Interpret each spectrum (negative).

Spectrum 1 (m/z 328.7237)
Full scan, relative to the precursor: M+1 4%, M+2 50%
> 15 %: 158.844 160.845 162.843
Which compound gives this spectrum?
Likely inorganic or metal-containing ion. Confidence 0.80. Elutes at 4.9 min.

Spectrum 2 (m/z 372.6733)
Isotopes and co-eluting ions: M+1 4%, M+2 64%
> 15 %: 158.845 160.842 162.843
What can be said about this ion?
Likely inorganic or metal-containing ion. This scan alone may not settle the call. Confidence 0.78. Elutes at 4.9 min.

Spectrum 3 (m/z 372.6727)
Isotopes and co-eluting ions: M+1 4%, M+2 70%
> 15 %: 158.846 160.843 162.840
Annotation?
Likely inorganic or metal-containing ion. This scan alone may not settle the call. Confidence 0.78. Elutes at 4.9 min.

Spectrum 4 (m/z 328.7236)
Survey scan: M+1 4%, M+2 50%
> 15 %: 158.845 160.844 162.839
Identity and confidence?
Likely inorganic or metal-containing ion. This scan alone may not settle the call. Confidence 0.78. Elutes at 4.9 min.

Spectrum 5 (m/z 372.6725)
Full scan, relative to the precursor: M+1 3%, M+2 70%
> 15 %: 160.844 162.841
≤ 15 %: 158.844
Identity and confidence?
Likely inorganic or metal-containing ion. This scan alone may not settle the call. Confidence 0.78. Elutes at 4.9 min.

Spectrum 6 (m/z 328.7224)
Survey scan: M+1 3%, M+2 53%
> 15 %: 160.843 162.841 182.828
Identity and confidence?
Likely inorganic or metal-containing ion. This scan alone may not settle the call. Confidence 0.77. Elutes at 4.9 min.

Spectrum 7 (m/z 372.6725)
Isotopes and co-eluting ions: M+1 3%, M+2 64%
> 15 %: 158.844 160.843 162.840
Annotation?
Likely inorganic or metal-containing ion. This scan alone may not settle the call. Confidence 0.78. Elutes at 4.9 min.

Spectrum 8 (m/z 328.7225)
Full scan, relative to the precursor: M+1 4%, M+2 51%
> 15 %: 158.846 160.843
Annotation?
Likely inorganic or metal-containing ion. This scan alone may not settle the call. Confidence 0.78. Elutes at 4.9 min.

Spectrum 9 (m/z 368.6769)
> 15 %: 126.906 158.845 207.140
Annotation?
Likely inorganic or metal-containing ion. This scan alone may not settle the call. Confidence 0.78. Elutes at 5.0 min.

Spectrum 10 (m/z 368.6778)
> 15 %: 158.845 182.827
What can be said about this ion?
Likely inorganic or metal-containing ion. This scan alone may not settle the call. Confidence 0.78. Elutes at 5.0 min.

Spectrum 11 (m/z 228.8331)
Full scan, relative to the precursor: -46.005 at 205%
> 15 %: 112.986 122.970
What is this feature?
Likely inorganic or metal-containing ion. This scan alone may not settle the call. Confidence 0.78. Elutes at 5.0 min.

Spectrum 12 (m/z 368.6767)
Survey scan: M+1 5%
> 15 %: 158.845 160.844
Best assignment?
Likely inorganic or metal-containing ion. This scan alone may not settle the call. Confidence 0.78. Elutes at 5.0 min.

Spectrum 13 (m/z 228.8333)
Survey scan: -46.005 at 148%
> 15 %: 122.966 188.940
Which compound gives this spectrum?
Likely inorganic or metal-containing ion. Confidence 0.80. Elutes at 5.0 min.

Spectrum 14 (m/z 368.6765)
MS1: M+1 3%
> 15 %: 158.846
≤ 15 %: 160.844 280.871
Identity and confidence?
Likely inorganic or metal-containing ion. This scan alone may not settle the call. Confidence 0.78. Elutes at 5.0 min.

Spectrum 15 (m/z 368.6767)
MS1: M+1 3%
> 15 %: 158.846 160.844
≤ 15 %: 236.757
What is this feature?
Likely inorganic or metal-containing ion. This scan alone may not settle the call. Confidence 0.78. Elutes at 5.0 min.

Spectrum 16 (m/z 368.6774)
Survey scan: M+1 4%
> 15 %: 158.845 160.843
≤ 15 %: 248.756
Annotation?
Likely inorganic or metal-containing ion. This scan alone may not settle the call. Confidence 0.78. Elutes at 5.1 min.

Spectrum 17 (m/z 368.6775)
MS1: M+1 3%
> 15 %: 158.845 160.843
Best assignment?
Likely inorganic or metal-containing ion. This scan alone may not settle the call. Confidence 0.78. Elutes at 5.1 min.

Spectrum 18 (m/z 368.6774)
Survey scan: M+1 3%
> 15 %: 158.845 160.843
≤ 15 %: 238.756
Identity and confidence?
Likely inorganic or metal-containing ion. Confidence 0.80. Elutes at 5.1 min.

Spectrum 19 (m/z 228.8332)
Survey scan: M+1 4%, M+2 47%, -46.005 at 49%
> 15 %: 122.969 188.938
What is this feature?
Likely inorganic or metal-containing ion. Confidence 0.80. Elutes at 5.2 min.

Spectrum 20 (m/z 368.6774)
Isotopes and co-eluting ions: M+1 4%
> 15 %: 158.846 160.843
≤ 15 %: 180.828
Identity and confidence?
Likely inorganic or metal-containing ion. This scan alone may not settle the call. Confidence 0.78. Elutes at 5.2 min.

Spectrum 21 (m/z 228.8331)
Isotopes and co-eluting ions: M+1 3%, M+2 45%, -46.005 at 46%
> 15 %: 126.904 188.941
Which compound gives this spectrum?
Likely inorganic or metal-containing ion. This scan alone may not settle the call. Confidence 0.78. Elutes at 5.2 min.

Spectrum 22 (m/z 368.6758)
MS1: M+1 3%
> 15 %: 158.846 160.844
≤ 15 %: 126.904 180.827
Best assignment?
Likely inorganic or metal-containing ion. This scan alone may not settle the call. Confidence 0.76. Elutes at 5.2 min.

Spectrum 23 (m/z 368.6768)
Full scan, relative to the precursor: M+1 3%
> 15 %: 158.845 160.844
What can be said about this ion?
Likely inorganic or metal-containing ion. This scan alone may not settle the call. Confidence 0.78. Elutes at 5.3 min.

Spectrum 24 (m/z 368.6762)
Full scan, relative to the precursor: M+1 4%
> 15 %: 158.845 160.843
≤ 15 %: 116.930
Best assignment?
Likely inorganic or metal-containing ion. This scan alone may not settle the call. Confidence 0.78. Elutes at 5.3 min.

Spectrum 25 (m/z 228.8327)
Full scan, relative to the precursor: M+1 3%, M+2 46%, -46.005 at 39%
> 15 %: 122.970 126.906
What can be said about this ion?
Likely inorganic or metal-containing ion. This scan alone may not settle the call. Confidence 0.78. Elutes at 5.3 min.

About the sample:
Source: Asparagopsis taxiformis
MS platform: Bruker timsTOF
Time: Summer
Sampling year: 2021
Material: gametophyte thalli
Sample: fractiontype: B'; chromatography: Reversed phase; Phenomenex Kinetex C18 (50 x 2.1mm,1.7um)
Dataset: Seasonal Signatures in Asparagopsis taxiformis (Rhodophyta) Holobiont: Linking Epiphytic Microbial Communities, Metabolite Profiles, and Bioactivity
